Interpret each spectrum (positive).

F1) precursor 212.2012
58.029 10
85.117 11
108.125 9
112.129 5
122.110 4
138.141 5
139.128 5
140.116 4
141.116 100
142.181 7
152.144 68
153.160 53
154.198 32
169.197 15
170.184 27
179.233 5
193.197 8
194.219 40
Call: Main product ions: 152.144 C10H18N+, 58.029 C2H4NO+. Best ion formula, uncertain: C13H26NO+. Estimated probability 0.63. Retention 30.0 min.

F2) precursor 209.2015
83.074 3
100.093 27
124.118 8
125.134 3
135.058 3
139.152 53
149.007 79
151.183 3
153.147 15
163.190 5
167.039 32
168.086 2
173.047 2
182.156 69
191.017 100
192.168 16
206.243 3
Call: The ion is C13H25N2+. This scan alone may not settle the call. Some main peaks are unassigned, so the spectrum may be mixed. Retention 29.5 min.

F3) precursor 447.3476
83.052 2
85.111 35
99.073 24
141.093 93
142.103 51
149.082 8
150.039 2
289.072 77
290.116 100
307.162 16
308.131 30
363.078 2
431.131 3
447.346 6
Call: Best ion formula, uncertain: C28H47O4+. This scan alone may not settle the call. Some main peaks are unassigned, so the spectrum may be mixed. Retention 30.1 min.

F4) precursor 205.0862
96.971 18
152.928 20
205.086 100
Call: Best ion formula, uncertain: C12H13O3+. This scan alone may not settle the call. Retention 29.8 min.

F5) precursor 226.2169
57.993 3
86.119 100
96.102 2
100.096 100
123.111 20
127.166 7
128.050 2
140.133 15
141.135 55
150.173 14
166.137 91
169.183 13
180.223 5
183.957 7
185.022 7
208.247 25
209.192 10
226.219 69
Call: Losses from the precursor: NH3 to 209.192. Best ion formula, uncertain: C14H28NO+. This scan alone may not settle the call. Some main peaks are unassigned, so the spectrum may be mixed. Retention 29.6 min.

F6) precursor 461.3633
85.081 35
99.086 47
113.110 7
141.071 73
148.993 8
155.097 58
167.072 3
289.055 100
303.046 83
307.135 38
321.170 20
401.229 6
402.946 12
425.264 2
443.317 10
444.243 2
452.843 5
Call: Best ion formula, uncertain: C29H49O4+. This scan alone may not settle the call. Some main peaks are unassigned, so the spectrum may be mixed. Retention 29.6 min.

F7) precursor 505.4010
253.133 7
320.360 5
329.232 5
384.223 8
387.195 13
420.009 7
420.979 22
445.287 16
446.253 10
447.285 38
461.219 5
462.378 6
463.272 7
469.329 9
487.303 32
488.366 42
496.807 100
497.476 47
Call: Best ion formula, uncertain: C30H53N2O4+. This scan alone may not settle the call. Some main peaks are unassigned, so the spectrum may be mixed. Retention 29.7 min.

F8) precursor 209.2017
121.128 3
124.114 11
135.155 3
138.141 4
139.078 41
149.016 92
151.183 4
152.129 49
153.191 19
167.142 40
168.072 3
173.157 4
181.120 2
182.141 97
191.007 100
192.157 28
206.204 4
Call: The ion is C13H25N2+. This scan alone may not settle the call. Some main peaks are unassigned, so the spectrum may be mixed. Retention 29.9 min.

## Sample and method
Source: Homo sapiens
Acquired on: LTQ Velos ETD
Preparation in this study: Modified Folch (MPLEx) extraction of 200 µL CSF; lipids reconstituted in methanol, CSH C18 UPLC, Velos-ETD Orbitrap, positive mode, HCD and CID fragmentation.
Method: lipidomics LC-MS/MS positive mode
Clinical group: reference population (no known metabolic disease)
Material: cerebrospinal fluid
Data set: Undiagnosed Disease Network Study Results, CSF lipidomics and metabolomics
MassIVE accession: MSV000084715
